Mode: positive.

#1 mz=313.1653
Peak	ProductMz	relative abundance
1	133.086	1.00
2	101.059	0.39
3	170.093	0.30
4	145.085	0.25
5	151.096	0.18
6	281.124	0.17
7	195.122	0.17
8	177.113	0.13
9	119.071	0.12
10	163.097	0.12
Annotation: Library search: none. Candidate ion formulas, none certain: C16H25O6+ 0.71. The first would be C16H24O6 as [M+H]+. If C16H25O6+: main product ions: 195.122 C8H19O5+, 177.113 C8H17O4+, 163.097 C7H15O4+, 151.096 C6H15O4+, 145.085 C7H13O3+, 133.086 C6H13O3+, 119.071 C5H11O3+, 101.059 C5H9O2+. It comes off at 143 s.

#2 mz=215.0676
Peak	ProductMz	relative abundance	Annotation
1	97.005	1.00	CH6O3P+
2	119.070	0.41	C5H11O3+ (CH5O3P lost)
3	101.059	0.23	C5H9O2+
4	215.068	0.14	C6H16O6P+ (precursor)
5	137.081	0.08
6	165.031	0.07	C5H10O4P+ (CH6O2 lost)
Annotation: Ion formula probably C6H16O6P+. Likely class: Organic phosphonic acids and derivatives. It comes off at 138 s.

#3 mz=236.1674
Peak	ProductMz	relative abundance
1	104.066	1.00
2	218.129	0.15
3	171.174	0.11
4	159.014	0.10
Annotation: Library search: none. Candidate ion formulas, none certain: C11H26NO2S+ 0.15. It comes off at 124 s.

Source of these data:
Instrument: LTQ Velos ETD
Run type: pooled QC
Method: lipidomics LC-MS/MS positive mode
Data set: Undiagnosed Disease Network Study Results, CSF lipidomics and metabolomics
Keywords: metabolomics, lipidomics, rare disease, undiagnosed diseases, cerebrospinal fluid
